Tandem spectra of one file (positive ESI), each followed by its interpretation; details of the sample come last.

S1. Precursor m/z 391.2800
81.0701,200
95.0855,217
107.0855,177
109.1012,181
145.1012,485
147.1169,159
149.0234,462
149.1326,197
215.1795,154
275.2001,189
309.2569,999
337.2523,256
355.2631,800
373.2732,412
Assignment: [M+H]+ of C24H38O4; probably 12-Ketolithocholic acid, CC(CCC(=O)O)C1CCC2C3CCC4CC(O)CCC4(C)C3CC(=O)C12C or a near isomer. Class: Steroids and steroid derivatives. RT = 5.4 min.
Candidates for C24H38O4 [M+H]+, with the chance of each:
12-Ketolithocholic acid, CC(CCC(=O)O)C1CCC2C3CCC4CC(O)CCC4(C)C3CC(=O)C12C (18%)
3beta-Hydroxy-11-oxo-5beta-cholan-24-oic Acid, CC(CCC(=O)O)C1CCC2C3CCC4CC(O)CCC4(C)C3C(=O)CC12C (7%)
7beta-Hydroxy-12-oxo-5beta-cholan-24-oic Acid, CC(CCC(=O)O)C1CCC2C3C(O)CC4CCCCC4(C)C3CC(=O)C12C (4%)
3alpha,7beta-Dihydroxy-5beta-chol-22-en-24-oic Acid, CC(C=CC(=O)O)C1CCC2C3C(O)CC4CC(O)CCC4(C)C3CCC12C (3%)
not listed (68%)
Assigned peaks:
373.2732 C24H37O3+ (H2O lost)
355.2631 C24H35O2+ (2 H2O lost)
337.2523 C24H33O+ (3 H2O lost)
309.2569 C23H33+ (CH6O4 lost)
275.2001 C18H27O2+
215.1795 C16H23+
149.1326 C11H17+
149.0234 C8H5O3+
147.1169 C11H15+
145.1012 C11H13+
109.1012 C8H13+
107.0855 C8H11+
95.0855 C7H11+
81.0701 C6H9+

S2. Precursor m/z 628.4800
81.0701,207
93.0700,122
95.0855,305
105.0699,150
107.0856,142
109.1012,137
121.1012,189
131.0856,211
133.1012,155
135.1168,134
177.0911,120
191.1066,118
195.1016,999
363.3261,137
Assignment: Small ions: 131.0856 C10H11+, 109.1012 C8H13+, 107.0856 C8H11+, 105.0699 C8H9+, 95.0855 C7H11+, 93.0700 C7H9+, 81.0701 C6H9+. Tentative formulas, best first: C35H66NO8+ (score 0.30, explains 100%). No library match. RT = 5.4 min

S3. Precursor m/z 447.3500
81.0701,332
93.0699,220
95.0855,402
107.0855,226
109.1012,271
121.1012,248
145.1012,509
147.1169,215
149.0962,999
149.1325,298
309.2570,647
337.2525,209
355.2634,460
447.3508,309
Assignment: Ion formula probably C28H47O4+. A better scan would help confirm this. RT = 5.4 min.
Assigned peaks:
447.3508 C28H47O4+ precursor
149.1325 C11H17+
149.0962 C10H13O+
147.1169 C11H15+
145.1012 C11H13+
109.1012 C8H13+
107.0855 C8H11+
95.0855 C7H11+
93.0699 C7H9+
81.0701 C6H9+

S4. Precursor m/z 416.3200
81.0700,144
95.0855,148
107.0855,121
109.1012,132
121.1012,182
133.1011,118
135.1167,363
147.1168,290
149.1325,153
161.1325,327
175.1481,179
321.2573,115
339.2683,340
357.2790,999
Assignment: Small ions: 161.1325 C12H17+, 149.1325 C11H17+, 147.1168 C11H15+, 109.1012 C8H13+, 107.0855 C8H11+, 95.0855 C7H11+, 81.0700 C6H9+. No formula scored well. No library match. RT = 5.4 min

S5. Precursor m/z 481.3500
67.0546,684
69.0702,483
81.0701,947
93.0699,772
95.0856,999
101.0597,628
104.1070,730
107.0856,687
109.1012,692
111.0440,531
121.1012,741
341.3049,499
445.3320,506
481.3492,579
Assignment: Losses from the precursor: 2 H2O to 445.3320. Small ions: 109.1012 C8H13+, 107.0856 C8H11+, 104.1070 C5H14NO+, 95.0856 C7H11+, 93.0699 C7H9+, 81.0701 C6H9+, 69.0702 C5H9+, 67.0546 C5H7+. Often a marker: 104.1070 (choline); isomers are possible. No formula scored well. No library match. RT = 5.4 min

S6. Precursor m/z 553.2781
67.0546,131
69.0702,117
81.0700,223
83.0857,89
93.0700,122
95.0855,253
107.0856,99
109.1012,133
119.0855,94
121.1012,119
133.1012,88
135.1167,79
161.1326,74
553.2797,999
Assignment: Small ions: 161.1326 C12H17+, 119.0855 C9H11+, 109.1012 C8H13+, 107.0856 C8H11+, 95.0855 C7H11+, 93.0700 C7H9+, 83.0857 C6H11+, 81.0700 C6H9+, 69.0702 C5H9+, 67.0546 C5H7+. Tentative formulas, best first: C32H41O8+ (score 0.22, explains 100%). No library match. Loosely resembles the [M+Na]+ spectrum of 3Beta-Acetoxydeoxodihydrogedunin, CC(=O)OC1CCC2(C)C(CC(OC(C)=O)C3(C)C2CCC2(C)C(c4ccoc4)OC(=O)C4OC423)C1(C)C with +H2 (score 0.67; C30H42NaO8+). RT = 5.4 min

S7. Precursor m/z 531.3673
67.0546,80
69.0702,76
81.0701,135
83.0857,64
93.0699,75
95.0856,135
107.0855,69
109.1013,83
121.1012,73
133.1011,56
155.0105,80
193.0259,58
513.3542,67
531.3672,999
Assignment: Ion formula probably C32H51O6+. RT = 5.4 min.
Assigned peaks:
531.3672 C32H51O6+ precursor
513.3542 C32H49O5+ (H2O lost)
109.1013 C8H13+
107.0855 C8H11+
95.0856 C7H11+
93.0699 C7H9+
83.0857 C6H11+
81.0701 C6H9+
69.0702 C5H9+
67.0546 C5H7+

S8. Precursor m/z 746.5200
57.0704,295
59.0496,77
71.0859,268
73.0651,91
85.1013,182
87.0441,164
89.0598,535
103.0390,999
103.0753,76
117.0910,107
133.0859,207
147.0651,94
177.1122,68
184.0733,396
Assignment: Small ions: 103.0390 C4H7O3+, 89.0598 C4H9O2+, 87.0441 C4H7O2+, 85.1013 C6H13+, 71.0859 C5H11+, 59.0496 C3H7O+, 57.0704 C4H9+. Often a marker: 89.0598 (polyethylene glycol unit); isomers are possible. Tentative formulas, best first: C43H72NO9+ (score 0.22, explains 97%). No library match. RT = 5.4 min

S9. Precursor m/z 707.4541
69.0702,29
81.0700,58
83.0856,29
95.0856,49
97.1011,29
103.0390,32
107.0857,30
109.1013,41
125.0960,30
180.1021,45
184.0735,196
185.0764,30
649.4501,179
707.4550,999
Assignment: Small ions: 109.1013 C8H13+, 107.0857 C8H11+, 103.0390 C4H7O3+, 97.1011 C7H13+, 95.0856 C7H11+, 83.0856 C6H11+, 81.0700 C6H9+, 69.0702 C5H9+. No formula scored well. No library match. RT = 5.4 min

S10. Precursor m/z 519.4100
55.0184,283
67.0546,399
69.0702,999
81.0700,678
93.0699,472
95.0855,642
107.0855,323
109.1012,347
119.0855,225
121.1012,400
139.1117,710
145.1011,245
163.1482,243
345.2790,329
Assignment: Small ions: 163.1482 C12H19+, 145.1011 C11H13+, 119.0855 C9H11+, 109.1012 C8H13+, 107.0855 C8H11+, 95.0855 C7H11+, 93.0699 C7H9+, 81.0700 C6H9+, 69.0702 C5H9+, 67.0546 C5H7+, 55.0184 C3H3O+. No formula scored well. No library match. RT = 5.4 min

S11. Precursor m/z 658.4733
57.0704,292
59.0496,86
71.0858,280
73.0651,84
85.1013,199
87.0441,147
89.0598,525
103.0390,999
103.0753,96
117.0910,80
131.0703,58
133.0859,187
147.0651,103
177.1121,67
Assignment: Tentatively CCCCCCCCCCCCOCCOCCOCCOCCOCCOCCOCCOCCOCCOCC(=O)O or a related isomer (C32H64O12, [M+NH4]+). RT = 5.4 min.
Candidates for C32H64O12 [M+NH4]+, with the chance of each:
CCCCCCCCCCCCOCCOCCOCCOCCOCCOCCOCCOCCOCCOCC(=O)O (70%)
not listed (30%)
Assigned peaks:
177.1121 C8H17O4+
147.0651 C6H11O4+
131.0703 C6H11O3+
117.0910 C6H13O2+
103.0753 C5H11O2+
103.0390 C4H7O3+
89.0598 C4H9O2+
87.0441 C4H7O2+
85.1013 C6H13+
73.0651 C4H9O+
71.0858 C5H11+
59.0496 C3H7O+
57.0704 C4H9+

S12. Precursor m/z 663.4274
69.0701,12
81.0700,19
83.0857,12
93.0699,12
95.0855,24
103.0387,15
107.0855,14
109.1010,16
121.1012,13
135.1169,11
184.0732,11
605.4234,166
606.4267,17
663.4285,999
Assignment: Ion C32H64NaO12+, likely [M+Na]+ of C32H64O12; structure open. Another ion of the same compound would help confirm this. RT = 5.4 min.
Assigned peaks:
663.4285 C32H64NaO12+ precursor
109.1010 C8H13+
107.0855 C8H11+
103.0387 C4H7O3+
95.0855 C7H11+
93.0699 C7H9+
83.0857 C6H11+
81.0700 C6H9+
69.0701 C5H9+

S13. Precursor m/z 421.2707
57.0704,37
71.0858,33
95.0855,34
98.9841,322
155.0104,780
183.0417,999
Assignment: Ion formula probably C21H42O6P+. RT = 5.5 min.
Assigned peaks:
183.0417 C5H12O5P+
155.0104 C3H8O5P+
98.9841 H4O4P+

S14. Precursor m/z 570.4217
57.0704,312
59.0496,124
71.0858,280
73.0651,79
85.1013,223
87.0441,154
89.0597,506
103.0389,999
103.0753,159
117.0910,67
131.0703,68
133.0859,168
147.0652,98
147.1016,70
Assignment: Tentatively CCCCCCCCCCCCOCCOCCOCCOCCOCCOCCOCCOCC(=O)O or a related isomer (C28H56O10, [M+NH4]+). Class: Carboxylic acids and derivatives. RT = 5.5 min.
Candidates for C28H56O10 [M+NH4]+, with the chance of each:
CCCCCCCCCCCCOCCOCCOCCOCCOCCOCCOCCOCC(=O)O (54%)
not listed (46%)
Assigned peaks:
147.1016 C7H15O3+
147.0652 C6H11O4+
131.0703 C6H11O3+
117.0910 C6H13O2+
103.0753 C5H11O2+
103.0389 C4H7O3+
89.0597 C4H9O2+
87.0441 C4H7O2+
85.1013 C6H13+
73.0651 C4H9O+
71.0858 C5H11+
59.0496 C3H7O+
57.0704 C4H9+

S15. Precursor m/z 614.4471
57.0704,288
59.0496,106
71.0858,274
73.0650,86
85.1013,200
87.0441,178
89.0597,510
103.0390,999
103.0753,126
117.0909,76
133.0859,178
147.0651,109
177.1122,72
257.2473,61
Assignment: [M+NH4]+ of C30H60O11; probably CCCCCCCCCCCCOCCOCCOCCOCCOCCOCCOCCOCCOCC(=O)O or a near isomer. RT = 5.5 min.
Candidates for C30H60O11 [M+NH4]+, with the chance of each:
CCCCCCCCCCCCOCCOCCOCCOCCOCCOCCOCCOCCOCC(=O)O (72%)
not listed (28%)
Assigned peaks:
257.2473 C16H33O2+
177.1122 C8H17O4+
147.0651 C6H11O4+
117.0909 C6H13O2+
103.0753 C5H11O2+
103.0390 C4H7O3+
89.0597 C4H9O2+
87.0441 C4H7O2+
85.1013 C6H13+
73.0650 C4H9O+
71.0858 C5H11+
59.0496 C3H7O+
57.0704 C4H9+

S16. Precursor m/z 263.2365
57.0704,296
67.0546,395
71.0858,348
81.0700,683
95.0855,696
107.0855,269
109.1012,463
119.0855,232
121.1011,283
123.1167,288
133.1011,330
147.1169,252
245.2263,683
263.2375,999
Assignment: Ion formula C18H31O+; adduct and structure open. Class: Fatty Acyls. RT = 5.5 min.
Assigned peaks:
263.2375 C18H31O+ precursor
245.2263 C18H29+ (H2O lost)
147.1169 C11H15+
123.1167 C9H15+
119.0855 C9H11+
109.1012 C8H13+
107.0855 C8H11+
95.0855 C7H11+
81.0700 C6H9+
71.0858 C5H11+
67.0546 C5H7+
57.0704 C4H9+

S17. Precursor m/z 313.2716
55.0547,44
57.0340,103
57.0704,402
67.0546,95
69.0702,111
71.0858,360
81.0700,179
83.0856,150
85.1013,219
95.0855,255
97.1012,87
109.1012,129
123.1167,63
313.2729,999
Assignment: Ion formula probably C19H37O3+. A better scan would help confirm this. RT = 5.5 min.
Assigned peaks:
313.2729 C19H37O3+ precursor
123.1167 C9H15+
109.1012 C8H13+
97.1012 C7H13+
95.0855 C7H11+
85.1013 C6H13+
83.0856 C6H11+
81.0700 C6H9+
71.0858 C5H11+
69.0702 C5H9+
67.0546 C5H7+
57.0704 C4H9+
57.0340 C3H5O+
55.0547 C4H7+

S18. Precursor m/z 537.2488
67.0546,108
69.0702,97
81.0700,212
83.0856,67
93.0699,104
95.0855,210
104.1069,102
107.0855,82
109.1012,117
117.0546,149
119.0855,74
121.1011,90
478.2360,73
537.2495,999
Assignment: Small ions: 119.0855 C9H11+, 117.0546 C5H9O3+, 109.1012 C8H13+, 107.0855 C8H11+, 104.1069 C5H14NO+, 95.0855 C7H11+, 93.0699 C7H9+, 83.0856 C6H11+, 81.0700 C6H9+, 69.0702 C5H9+, 67.0546 C5H7+. Often a marker: 104.1069 (choline); isomers are possible. No formula scored well. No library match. RT = 5.5 min

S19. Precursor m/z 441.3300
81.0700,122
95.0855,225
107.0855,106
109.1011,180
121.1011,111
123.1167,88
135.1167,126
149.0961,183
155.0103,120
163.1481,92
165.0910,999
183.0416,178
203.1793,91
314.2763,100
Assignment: Small ions: 163.1481 C12H19+, 123.1167 C9H15+, 109.1011 C8H13+, 107.0855 C8H11+, 95.0855 C7H11+, 81.0700 C6H9+. No formula scored well. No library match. RT = 5.5 min

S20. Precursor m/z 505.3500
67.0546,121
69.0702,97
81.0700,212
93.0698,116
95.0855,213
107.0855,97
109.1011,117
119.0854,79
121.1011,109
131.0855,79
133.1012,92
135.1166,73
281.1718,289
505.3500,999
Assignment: Ion C28H50NaO6+, likely [M+Na]+ of C28H50O6; structure open. RT = 5.5 min.
Assigned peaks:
505.3500 C28H50NaO6+ precursor
281.1718 C14H26NaO4+
131.0855 C10H11+
119.0854 C9H11+
109.1011 C8H13+
107.0855 C8H11+
95.0855 C7H11+
93.0698 C7H9+
81.0700 C6H9+
69.0702 C5H9+
67.0546 C5H7+

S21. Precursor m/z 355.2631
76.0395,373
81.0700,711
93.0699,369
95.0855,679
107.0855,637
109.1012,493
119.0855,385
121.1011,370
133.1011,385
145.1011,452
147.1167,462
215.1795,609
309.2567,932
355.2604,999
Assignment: Tentatively 12-Ketolithocholic acid, CC(CCC(=O)O)C1CCC2C3CCC4CC(O)CCC4(C)C3CC(=O)C12C (C24H38O4, [M+H-2H2O]+). Class: Steroids and steroid derivatives. RT = 5.5 min.
Candidates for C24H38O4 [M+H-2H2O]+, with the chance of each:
12-Ketolithocholic acid, CC(CCC(=O)O)C1CCC2C3CCC4CC(O)CCC4(C)C3CC(=O)C12C (68%)
not listed (32%)
Assigned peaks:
355.2604 C24H35O2+ precursor
309.2567 C23H33+ (CH2O2 lost)
215.1795 C16H23+
147.1167 C11H15+
145.1011 C11H13+
119.0855 C9H11+
109.1012 C8H13+
107.0855 C8H11+
95.0855 C7H11+
93.0699 C7H9+
81.0700 C6H9+

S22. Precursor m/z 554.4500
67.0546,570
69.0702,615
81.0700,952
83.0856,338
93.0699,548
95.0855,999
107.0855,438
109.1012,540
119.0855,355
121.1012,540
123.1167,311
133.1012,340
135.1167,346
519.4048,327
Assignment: Small ions: 123.1167 C9H15+, 119.0855 C9H11+, 109.1012 C8H13+, 107.0855 C8H11+, 95.0855 C7H11+, 93.0699 C7H9+, 83.0856 C6H11+, 81.0700 C6H9+, 69.0702 C5H9+, 67.0546 C5H7+. No formula scored well. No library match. RT = 5.5 min

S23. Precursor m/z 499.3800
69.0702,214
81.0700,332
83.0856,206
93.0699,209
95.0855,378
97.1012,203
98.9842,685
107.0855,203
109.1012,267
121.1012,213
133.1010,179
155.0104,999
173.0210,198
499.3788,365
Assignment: Ion formula probably C32H51O4+. RT = 5.5 min.
Assigned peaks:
499.3788 C32H51O4+ precursor
109.1012 C8H13+
107.0855 C8H11+
97.1012 C7H13+
95.0855 C7H11+
93.0699 C7H9+
83.0856 C6H11+
81.0700 C6H9+
69.0702 C5H9+

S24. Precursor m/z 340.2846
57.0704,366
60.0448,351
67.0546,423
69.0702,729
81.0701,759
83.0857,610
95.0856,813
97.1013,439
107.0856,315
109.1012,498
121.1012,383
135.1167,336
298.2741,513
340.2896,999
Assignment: Losses from the precursor: C2H2O to 298.2741. Tentative formulas, best first: C20H38NO3+ (score 0.83, explains 100%). Top candidate: [M+H]+ of C20H37NO3. If C20H38NO3+: main product ions: 298.2741 C18H36NO2+, 109.1012 C8H13+, 107.0856 C8H11+, 97.1013 C7H13+, 95.0856 C7H11+, 83.0857 C6H11+, 81.0701 C6H9+, 69.0702 C5H9+, 67.0546 C5H7+, 60.0448 C2H6NO+, 57.0704 C4H9+. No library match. RT = 5.5 min

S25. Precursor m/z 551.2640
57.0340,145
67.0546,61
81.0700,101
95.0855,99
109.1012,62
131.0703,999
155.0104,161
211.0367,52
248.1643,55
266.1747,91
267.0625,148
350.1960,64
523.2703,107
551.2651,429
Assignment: Losses from the precursor: CO to 523.2703. Small ions: 109.1012 C8H13+, 95.0855 C7H11+, 81.0700 C6H9+, 67.0546 C5H7+, 57.0340 C3H5O+. No formula scored well. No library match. RT = 5.5 min

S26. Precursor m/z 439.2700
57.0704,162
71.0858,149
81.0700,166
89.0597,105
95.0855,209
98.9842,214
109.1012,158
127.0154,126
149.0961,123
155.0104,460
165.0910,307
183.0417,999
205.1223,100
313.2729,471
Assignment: Small ions: 109.1012 C8H13+, 95.0855 C7H11+, 89.0597 C4H9O2+, 81.0700 C6H9+, 71.0858 C5H11+, 57.0704 C4H9+. No formula scored well. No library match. RT = 5.5 min

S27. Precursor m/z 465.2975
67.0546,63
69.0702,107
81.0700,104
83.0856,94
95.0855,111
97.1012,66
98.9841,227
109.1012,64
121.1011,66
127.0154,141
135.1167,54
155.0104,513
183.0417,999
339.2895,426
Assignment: Tentatively CCCCCCCCC=CCCCCCCCC(=O)OCC(O)COP(=O)(O)OCC or a related isomer (C23H45O7P, [M+H]+). Class: Glycerophospholipids. RT = 5.5 min.
Candidates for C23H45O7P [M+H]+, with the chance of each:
CCCCCCCCC=CCCCCCCCC(=O)OCC(O)COP(=O)(O)OCC (52%)
CCCCCCCCC=CCCCCCCCC(=O)OCC(O)COP(=O)(OC)OC (10%)
not listed (38%)
Assigned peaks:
339.2895 C21H39O3+
183.0417 C5H12O5P+
155.0104 C3H8O5P+
127.0154 C2H8O4P+
109.1012 C8H13+
98.9841 H4O4P+
97.1012 C7H13+
95.0855 C7H11+
83.0856 C6H11+
81.0700 C6H9+
69.0702 C5H9+
67.0546 C5H7+

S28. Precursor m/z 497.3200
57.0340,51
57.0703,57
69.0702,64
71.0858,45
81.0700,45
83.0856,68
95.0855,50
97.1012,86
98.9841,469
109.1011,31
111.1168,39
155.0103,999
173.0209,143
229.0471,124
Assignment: Probably LPG O-18:1, C24H49O8P, as [M+H]+. A better scan would help confirm this. RT = 5.5 min.
Assigned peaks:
229.0471 C6H14O7P+
173.0209 C3H10O6P+
155.0103 C3H8O5P+
98.9841 H4O4P+
97.1012 C7H13+
95.0855 C7H11+
83.0856 C6H11+
81.0700 C6H9+
71.0858 C5H11+
69.0702 C5H9+
57.0703 C4H9+
57.0340 C3H5O+

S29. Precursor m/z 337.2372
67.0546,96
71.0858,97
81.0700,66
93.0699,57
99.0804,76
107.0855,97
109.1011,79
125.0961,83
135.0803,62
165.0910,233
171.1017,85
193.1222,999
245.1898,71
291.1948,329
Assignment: Tentatively the lipid FA 18:4;O2 ethyl ester (C20H32O4, [M+H]+). RT = 5.6 min.
Assigned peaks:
291.1948 C18H27O3+ (C2H6O lost)
245.1898 C17H25O+ (C3H8O3 lost)
193.1222 C12H17O2+
171.1017 C9H15O3+
165.0910 C10H13O2+
135.0803 C9H11O+
125.0961 C8H13O+
109.1011 C8H13+
107.0855 C8H11+
99.0804 C6H11O+
93.0699 C7H9+
81.0700 C6H9+
71.0858 C5H11+
67.0546 C5H7+

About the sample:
Organism or sample type: Homo sapiens
Mass spectrometer: Q Exactive
Preparation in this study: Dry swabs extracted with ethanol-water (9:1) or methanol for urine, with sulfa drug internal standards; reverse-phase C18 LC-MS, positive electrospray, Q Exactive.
Clinical group: healthy
Extract: ethanol-water (9:1)
Material: feces
Method: C18 positive ESI, Q Exactive
Title: Amerindians UrbanizationGradient
Tags: feces, urine, skin, urban
